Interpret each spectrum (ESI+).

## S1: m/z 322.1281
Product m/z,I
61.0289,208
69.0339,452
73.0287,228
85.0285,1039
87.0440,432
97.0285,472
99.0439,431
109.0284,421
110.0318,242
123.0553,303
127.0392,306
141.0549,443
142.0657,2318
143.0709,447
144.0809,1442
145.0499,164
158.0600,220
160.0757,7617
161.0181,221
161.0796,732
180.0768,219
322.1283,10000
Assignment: C16H20NO6+; most likely C16H19NO6 as [M+H]+. No structure assigned. Eluted at 25 s.
Annotated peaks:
m/z 322.1283 C16H20NO6+ (precursor)
m/z 160.0757 C10H10NO+
m/z 144.0809 C10H10N+
m/z 142.0657 C10H8N+
m/z 141.0549 C7H9O3+
m/z 127.0392 C6H7O3+
m/z 109.0284 C6H5O2+
m/z 99.0439 C5H7O2+
m/z 97.0285 C5H5O2+
m/z 87.0440 C4H7O2+
m/z 85.0285 C4H5O2+
m/z 69.0339 C4H5O+

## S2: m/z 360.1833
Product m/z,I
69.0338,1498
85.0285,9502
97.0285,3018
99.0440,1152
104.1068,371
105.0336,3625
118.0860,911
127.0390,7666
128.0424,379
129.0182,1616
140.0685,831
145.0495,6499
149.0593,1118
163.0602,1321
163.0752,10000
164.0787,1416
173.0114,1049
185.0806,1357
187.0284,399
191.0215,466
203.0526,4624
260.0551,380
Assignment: Best ion formula, uncertain: C13H30NO10+. A better scan would help confirm this. Eluted at 25 s.
Annotated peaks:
m/z 185.0806 C9H13O4+
m/z 163.0752 C10H11O2+
m/z 163.0602 C6H11O5+
m/z 149.0593 C9H9O2+
m/z 145.0495 C6H9O4+
m/z 129.0182 C5H5O4+
m/z 127.0390 C6H7O3+
m/z 105.0336 C7H5O+
m/z 99.0440 C5H7O2+
m/z 97.0285 C5H5O2+
m/z 85.0285 C4H5O2+
m/z 69.0338 C4H5O+

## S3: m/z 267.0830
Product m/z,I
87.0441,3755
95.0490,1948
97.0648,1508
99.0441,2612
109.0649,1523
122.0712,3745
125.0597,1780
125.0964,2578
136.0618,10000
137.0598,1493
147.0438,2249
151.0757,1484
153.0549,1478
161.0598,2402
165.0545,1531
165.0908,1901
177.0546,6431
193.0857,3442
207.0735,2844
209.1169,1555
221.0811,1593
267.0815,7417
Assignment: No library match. No confident formula. By mass alone: 87.0441 C4H7O2+. Eluted at 25 s.

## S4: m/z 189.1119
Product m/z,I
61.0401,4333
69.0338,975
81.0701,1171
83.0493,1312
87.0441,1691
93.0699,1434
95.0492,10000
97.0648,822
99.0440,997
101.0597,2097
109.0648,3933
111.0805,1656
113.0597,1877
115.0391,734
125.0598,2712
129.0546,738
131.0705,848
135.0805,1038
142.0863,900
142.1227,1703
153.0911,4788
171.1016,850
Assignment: C9H17O4+; most likely C9H16O4 as [M+H]+. No structure assigned. Eluted at 26 s.
Annotated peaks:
m/z 171.1016 C9H15O3+
m/z 153.0911 C9H13O2+
m/z 131.0705 C6H11O3+
m/z 129.0546 C6H9O3+
m/z 125.0598 C7H9O2+
m/z 115.0391 C5H7O3+
m/z 113.0597 C6H9O2+
m/z 111.0805 C7H11O+
m/z 109.0648 C7H9O+
m/z 101.0597 C5H9O2+
m/z 99.0440 C5H7O2+
m/z 97.0648 C6H9O+
m/z 95.0492 C6H7O+
m/z 93.0699 C7H9+
m/z 87.0441 C4H7O2+
m/z 83.0493 C5H7O+
m/z 81.0701 C6H9+
m/z 69.0338 C4H5O+

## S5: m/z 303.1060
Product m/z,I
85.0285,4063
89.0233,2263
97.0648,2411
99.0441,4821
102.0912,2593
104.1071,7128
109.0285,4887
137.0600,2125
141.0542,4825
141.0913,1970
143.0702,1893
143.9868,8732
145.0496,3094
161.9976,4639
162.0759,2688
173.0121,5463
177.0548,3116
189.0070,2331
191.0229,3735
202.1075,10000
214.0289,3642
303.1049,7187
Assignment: Best ion formula, uncertain: C13H19O8+. This spectrum alone may not be enough to confirm it. Eluted at 27 s.

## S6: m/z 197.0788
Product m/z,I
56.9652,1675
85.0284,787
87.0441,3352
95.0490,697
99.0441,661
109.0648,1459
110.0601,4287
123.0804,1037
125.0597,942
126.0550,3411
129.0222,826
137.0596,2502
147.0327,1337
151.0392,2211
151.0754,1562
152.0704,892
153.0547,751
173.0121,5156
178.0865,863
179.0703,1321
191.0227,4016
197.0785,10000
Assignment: Best ion formula, uncertain: C8H14NaO4+. A better scan would help confirm this. Eluted at 27 s.

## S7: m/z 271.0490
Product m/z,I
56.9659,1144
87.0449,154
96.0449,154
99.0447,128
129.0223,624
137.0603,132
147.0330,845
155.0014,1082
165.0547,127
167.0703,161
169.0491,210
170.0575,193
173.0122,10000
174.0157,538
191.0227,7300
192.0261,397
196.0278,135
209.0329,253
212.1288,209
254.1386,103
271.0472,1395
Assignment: Likely metal adduct ion. Eluted at 27 s.

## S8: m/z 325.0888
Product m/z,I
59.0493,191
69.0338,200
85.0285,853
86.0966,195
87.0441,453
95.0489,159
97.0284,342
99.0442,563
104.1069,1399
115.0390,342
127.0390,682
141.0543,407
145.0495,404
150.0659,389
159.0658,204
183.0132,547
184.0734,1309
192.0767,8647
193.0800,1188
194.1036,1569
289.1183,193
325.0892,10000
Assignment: Best ion formula, uncertain: C13H18NaO8+. Eluted at 27 s.
Annotated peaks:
m/z 325.0892 C13H18NaO8+ (precursor)
m/z 184.0734 C9H12O4+•
m/z 183.0132 C4H7O8+
m/z 145.0495 C6H9O4+
m/z 141.0543 C7H9O3+
m/z 127.0390 C6H7O3+
m/z 99.0442 C5H7O2+
m/z 87.0441 C4H7O2+
m/z 85.0285 C4H5O2+

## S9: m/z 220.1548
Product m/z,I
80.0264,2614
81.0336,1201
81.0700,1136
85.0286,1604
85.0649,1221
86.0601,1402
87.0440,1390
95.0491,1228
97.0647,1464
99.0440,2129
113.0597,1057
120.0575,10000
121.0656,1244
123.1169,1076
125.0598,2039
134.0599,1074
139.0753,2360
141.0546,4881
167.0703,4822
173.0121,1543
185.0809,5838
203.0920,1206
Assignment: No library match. No confident formula. By mass alone: 87.0440 C4H7O2+, 86.0601 C4H8NO+. Eluted at 28 s.

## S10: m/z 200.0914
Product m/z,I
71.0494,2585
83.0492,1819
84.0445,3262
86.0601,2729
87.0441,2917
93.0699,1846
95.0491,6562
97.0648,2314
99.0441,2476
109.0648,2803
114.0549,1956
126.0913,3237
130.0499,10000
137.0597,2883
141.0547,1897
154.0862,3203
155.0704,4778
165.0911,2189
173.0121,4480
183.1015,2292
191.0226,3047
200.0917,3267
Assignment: C9H14NO4+; most likely C9H13NO4 as [M+H]+. No structure assigned. Eluted at 28 s.
Annotated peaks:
m/z 200.0917 C9H14NO4+ (precursor)
m/z 155.0704 C8H11O3+
m/z 154.0862 C8H12NO2+
m/z 141.0547 C7H9O3+
m/z 137.0597 C8H9O2+
m/z 130.0499 C5H8NO3+
m/z 126.0913 C7H12NO+
m/z 114.0549 C5H8NO2+
m/z 109.0648 C7H9O+
m/z 99.0441 C5H7O2+
m/z 97.0648 C6H9O+
m/z 95.0491 C6H7O+
m/z 93.0699 C7H9+
m/z 87.0441 C4H7O2+
m/z 86.0601 C4H8NO+
m/z 84.0445 C4H6NO+
m/z 83.0492 C5H7O+
m/z 71.0494 C4H7O+
Structure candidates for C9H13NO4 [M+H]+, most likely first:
10% 1-butanoyl-5-oxopyrrolidine-2-carboxylic acid, CCCC(=O)N1C(=O)CCC1C(=O)O
90% none of these

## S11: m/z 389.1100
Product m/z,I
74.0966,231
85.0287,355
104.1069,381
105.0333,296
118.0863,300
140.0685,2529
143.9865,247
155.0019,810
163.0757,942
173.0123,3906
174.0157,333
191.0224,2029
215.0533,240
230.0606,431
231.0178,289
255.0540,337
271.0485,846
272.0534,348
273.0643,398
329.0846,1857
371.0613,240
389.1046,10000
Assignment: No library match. No confident formula. By mass alone: 118.0863 C5H12NO2+, 104.1069 C5H14NO+, 85.0287 C4H5O2+, 74.0966 C4H12N+. Eluted at 28 s.

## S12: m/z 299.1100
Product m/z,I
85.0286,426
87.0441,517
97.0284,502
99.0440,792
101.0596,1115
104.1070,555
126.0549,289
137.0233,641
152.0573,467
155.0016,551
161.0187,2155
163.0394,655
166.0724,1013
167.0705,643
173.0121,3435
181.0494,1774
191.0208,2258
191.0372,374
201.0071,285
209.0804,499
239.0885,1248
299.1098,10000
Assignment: Best ion formula, uncertain: C12H20NaO7+. This ion alone may not settle the call. Eluted at 29 s.

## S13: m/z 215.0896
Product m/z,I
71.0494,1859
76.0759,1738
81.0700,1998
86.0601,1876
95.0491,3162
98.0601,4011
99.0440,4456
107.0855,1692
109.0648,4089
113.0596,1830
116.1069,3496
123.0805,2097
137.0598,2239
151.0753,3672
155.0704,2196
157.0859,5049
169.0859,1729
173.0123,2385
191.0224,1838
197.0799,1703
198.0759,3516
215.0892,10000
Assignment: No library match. No confident formula. Neutral losses: H2O to 197.0799. By mass alone: 107.0855 C8H11+, 86.0601 C4H8NO+, 81.0700 C6H9+, 76.0759 C3H10NO+. Eluted at 29 s.

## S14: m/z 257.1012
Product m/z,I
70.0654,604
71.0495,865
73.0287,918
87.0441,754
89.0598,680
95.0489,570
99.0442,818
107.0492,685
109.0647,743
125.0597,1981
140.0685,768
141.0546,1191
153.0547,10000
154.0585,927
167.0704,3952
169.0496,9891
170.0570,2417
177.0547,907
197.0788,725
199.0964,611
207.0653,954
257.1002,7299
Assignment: Best ion formula, uncertain: C12H17O6+. Eluted at 30 s.
Annotated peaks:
m/z 257.1002 C12H17O6+ (precursor)
m/z 207.0653 C11H11O4+
m/z 199.0964 C10H15O4+
m/z 177.0547 C10H9O3+
m/z 170.0570 C8H10O4+•
m/z 169.0496 C8H9O4+
m/z 167.0704 C9H11O3+
m/z 153.0547 C8H9O3+
m/z 141.0546 C7H9O3+
m/z 125.0597 C7H9O2+
m/z 109.0647 C7H9O+
m/z 107.0492 C7H7O+
m/z 99.0442 C5H7O2+
m/z 95.0489 C6H7O+
m/z 89.0598 C4H9O2+
m/z 87.0441 C4H7O2+
m/z 73.0287 C3H5O2+
m/z 71.0495 C4H7O+

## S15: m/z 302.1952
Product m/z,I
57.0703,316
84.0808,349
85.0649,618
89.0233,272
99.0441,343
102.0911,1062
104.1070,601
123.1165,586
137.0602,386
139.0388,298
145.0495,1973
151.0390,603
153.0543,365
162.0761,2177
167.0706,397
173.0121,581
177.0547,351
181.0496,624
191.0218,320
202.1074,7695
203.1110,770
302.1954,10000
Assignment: [M+H]+ of C15H27NO5, probably CC1(C)CC(O)CC(C)(C)N1CCOC(=O)CCC(=O)O. Eluted at 30 s.
Annotated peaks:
m/z 302.1954 C15H28NO5+ (precursor)
m/z 202.1074 C9H16NO4+
m/z 162.0761 C6H12NO4+
m/z 153.0543 C8H9O3+
m/z 151.0390 C8H7O3+
m/z 145.0495 C6H9O4+
m/z 137.0602 C8H9O2+
m/z 123.1165 C9H15+
m/z 104.1070 C5H14NO+
m/z 102.0911 C5H12NO+
m/z 99.0441 C5H7O2+
m/z 85.0649 C5H9O+
m/z 84.0808 C5H10N+ tetrahydropyridinium (piperidine type)
m/z 57.0703 C4H9+
Structure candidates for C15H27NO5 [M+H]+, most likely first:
70% CC1(C)CC(O)CC(C)(C)N1CCOC(=O)CCC(=O)O
30% none of these

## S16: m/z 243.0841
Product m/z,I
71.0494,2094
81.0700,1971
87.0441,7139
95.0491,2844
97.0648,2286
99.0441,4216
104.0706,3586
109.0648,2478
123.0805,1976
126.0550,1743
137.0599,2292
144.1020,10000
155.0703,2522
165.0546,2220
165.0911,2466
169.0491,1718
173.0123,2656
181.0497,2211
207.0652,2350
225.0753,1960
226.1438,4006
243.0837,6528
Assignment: Ion formula C9H16NaO6+; adduct and structure open. This ion alone may not settle the call. Eluted at 30 s.
Annotated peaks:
m/z 243.0837 C9H16NaO6+ (precursor)
m/z 169.0491 C8H9O4+
m/z 165.0546 C9H9O3+
m/z 155.0703 C8H11O3+
m/z 137.0599 C8H9O2+
m/z 109.0648 C7H9O+
m/z 99.0441 C5H7O2+
m/z 97.0648 C6H9O+
m/z 95.0491 C6H7O+
m/z 87.0441 C4H7O2+
m/z 81.0700 C6H9+
m/z 71.0494 C4H7O+

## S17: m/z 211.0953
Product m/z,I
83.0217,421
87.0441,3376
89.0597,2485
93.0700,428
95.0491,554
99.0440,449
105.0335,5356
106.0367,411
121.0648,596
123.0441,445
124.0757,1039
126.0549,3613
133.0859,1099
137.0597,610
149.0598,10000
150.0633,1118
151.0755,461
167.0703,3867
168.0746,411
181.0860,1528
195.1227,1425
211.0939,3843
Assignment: C11H15O4+; most likely C11H14O4 as [M+H]+. No structure assigned. Eluted at 30 s.
Annotated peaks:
m/z 181.0860 C10H13O3+
m/z 167.0703 C9H11O3+
m/z 151.0755 C9H11O2+
m/z 149.0598 C9H9O2+
m/z 137.0597 C8H9O2+
m/z 123.0441 C7H7O2+
m/z 121.0648 C8H9O+
m/z 105.0335 C7H5O+
m/z 99.0440 C5H7O2+
m/z 95.0491 C6H7O+
m/z 93.0700 C7H9+
m/z 89.0597 C4H9O2+
m/z 87.0441 C4H7O2+
Structure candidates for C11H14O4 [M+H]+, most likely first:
48% 2-(2-Hydroxyethoxy)ethyl benzoate, O=C(OCCOCCO)c1ccccc1
52% none of these

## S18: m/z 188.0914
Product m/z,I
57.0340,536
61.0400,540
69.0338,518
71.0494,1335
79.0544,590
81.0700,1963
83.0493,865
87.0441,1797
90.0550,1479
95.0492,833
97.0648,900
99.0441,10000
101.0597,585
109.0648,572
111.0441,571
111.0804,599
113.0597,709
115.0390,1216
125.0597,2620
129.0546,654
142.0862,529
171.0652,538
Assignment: [M+H]+ of C8H13NO4; best candidate, uncertain: 2-(4-oxopentanoylamino)propanoic acid, CC(=O)CCC(=O)NC(C)C(=O)O. Eluted at 30 s.
Annotated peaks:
m/z 171.0652 C8H11O4+
m/z 142.0862 C7H12NO2+
m/z 129.0546 C6H9O3+
m/z 125.0597 C7H9O2+
m/z 115.0390 C5H7O3+
m/z 113.0597 C6H9O2+
m/z 111.0804 C7H11O+
m/z 111.0441 C6H7O2+
m/z 109.0648 C7H9O+
m/z 101.0597 C5H9O2+
m/z 99.0441 C5H7O2+
m/z 97.0648 C6H9O+
m/z 95.0492 C6H7O+
m/z 90.0550 C3H8NO2+
m/z 87.0441 C4H7O2+
m/z 83.0493 C5H7O+
m/z 81.0700 C6H9+
m/z 79.0544 C6H7+
m/z 71.0494 C4H7O+
m/z 69.0338 C4H5O+
m/z 57.0340 C3H5O+
Structure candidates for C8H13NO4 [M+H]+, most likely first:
59% 2-(4-oxopentanoylamino)propanoic acid, CC(=O)CCC(=O)NC(C)C(=O)O
41% none of these

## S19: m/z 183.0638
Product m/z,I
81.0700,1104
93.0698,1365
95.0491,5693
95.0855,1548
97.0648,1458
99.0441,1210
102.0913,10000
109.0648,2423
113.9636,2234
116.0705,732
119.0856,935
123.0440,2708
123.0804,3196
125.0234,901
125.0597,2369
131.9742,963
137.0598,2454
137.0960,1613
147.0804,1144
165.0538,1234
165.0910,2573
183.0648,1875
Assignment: Ion formula C9H11O4+; adduct and structure open. Eluted at 31 s.
Annotated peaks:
m/z 183.0648 C9H11O4+ (precursor)
m/z 165.0538 C9H9O3+
m/z 137.0598 C8H9O2+
m/z 125.0597 C7H9O2+
m/z 125.0234 C6H5O3+
m/z 123.0440 C7H7O2+
m/z 109.0648 C7H9O+
m/z 99.0441 C5H7O2+
m/z 97.0648 C6H9O+
m/z 95.0855 C7H11+
m/z 95.0491 C6H7O+
m/z 93.0698 C7H9+
m/z 81.0700 C6H9+

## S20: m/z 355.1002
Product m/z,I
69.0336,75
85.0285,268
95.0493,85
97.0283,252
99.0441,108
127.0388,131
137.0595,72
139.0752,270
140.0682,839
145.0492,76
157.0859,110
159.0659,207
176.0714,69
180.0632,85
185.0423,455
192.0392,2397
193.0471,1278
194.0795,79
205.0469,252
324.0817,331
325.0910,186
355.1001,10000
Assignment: C14H20NaO9+; most likely C14H20O9 as [M+Na]+. No structure assigned. Eluted at 31 s.
Annotated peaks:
m/z 355.1001 C14H20NaO9+ (precursor)
m/z 325.0910 C13H18NaO8+
m/z 324.0817 C13H17NaO8+•
m/z 205.0469 C9H10NaO4+
m/z 193.0471 C8H10NaO4+
m/z 192.0392 C8H9NaO4+•
m/z 185.0423 C6H10NaO5+
m/z 159.0659 C7H11O4+
m/z 157.0859 C8H13O3+
m/z 139.0752 C8H11O2+
m/z 127.0388 C6H7O3+
m/z 99.0441 C5H7O2+
m/z 97.0283 C5H5O2+
m/z 85.0285 C4H5O2+
Structure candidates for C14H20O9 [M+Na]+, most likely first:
8% Leonuriside A, COc1cc(O)cc(OC)c1OC1OC(CO)C(O)C(O)C1O
5% Koaburaside, COc1cc(OC2OC(CO)C(O)C(O)C2O)cc(OC)c1O
87% none of these

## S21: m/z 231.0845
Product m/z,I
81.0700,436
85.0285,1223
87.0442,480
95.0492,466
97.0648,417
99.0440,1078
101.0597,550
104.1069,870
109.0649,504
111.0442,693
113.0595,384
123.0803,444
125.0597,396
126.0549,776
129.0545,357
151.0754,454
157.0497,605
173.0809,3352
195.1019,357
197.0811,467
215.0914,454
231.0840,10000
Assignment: Best ion formula, uncertain: C8H16NaO6+. A better scan would help confirm this. Eluted at 31 s.
Annotated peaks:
m/z 231.0840 C8H16NaO6+ (precursor)
m/z 173.0809 C8H13O4+
m/z 157.0497 C7H9O4+
m/z 129.0545 C6H9O3+
m/z 125.0597 C7H9O2+
m/z 113.0595 C6H9O2+
m/z 111.0442 C6H7O2+
m/z 109.0649 C7H9O+
m/z 101.0597 C5H9O2+
m/z 99.0440 C5H7O2+
m/z 97.0648 C6H9O+
m/z 95.0492 C6H7O+
m/z 87.0442 C4H7O2+
m/z 85.0285 C4H5O2+
m/z 81.0700 C6H9+

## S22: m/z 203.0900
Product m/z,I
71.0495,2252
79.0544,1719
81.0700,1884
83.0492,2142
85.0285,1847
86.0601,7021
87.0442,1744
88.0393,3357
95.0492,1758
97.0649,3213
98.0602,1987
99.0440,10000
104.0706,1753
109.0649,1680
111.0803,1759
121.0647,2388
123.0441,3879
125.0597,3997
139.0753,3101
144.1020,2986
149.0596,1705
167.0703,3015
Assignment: Ion formula C9H15O5+; adduct and structure open. A better scan would help confirm this. Eluted at 32 s.
Annotated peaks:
m/z 167.0703 C9H11O3+
m/z 149.0596 C9H9O2+
m/z 139.0753 C8H11O2+
m/z 125.0597 C7H9O2+
m/z 123.0441 C7H7O2+
m/z 121.0647 C8H9O+
m/z 111.0803 C7H11O+
m/z 109.0649 C7H9O+
m/z 99.0440 C5H7O2+
m/z 97.0649 C6H9O+
m/z 95.0492 C6H7O+
m/z 87.0442 C4H7O2+
m/z 85.0285 C4H5O2+
m/z 83.0492 C5H7O+
m/z 81.0700 C6H9+
m/z 79.0544 C6H7+
m/z 71.0495 C4H7O+

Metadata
Species: Homo sapiens
Mass spectrometer: Q Exactive
Method: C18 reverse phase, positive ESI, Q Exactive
Extract: ethanol-water (9:1)
Time: day 2
Material: oral cavity swab
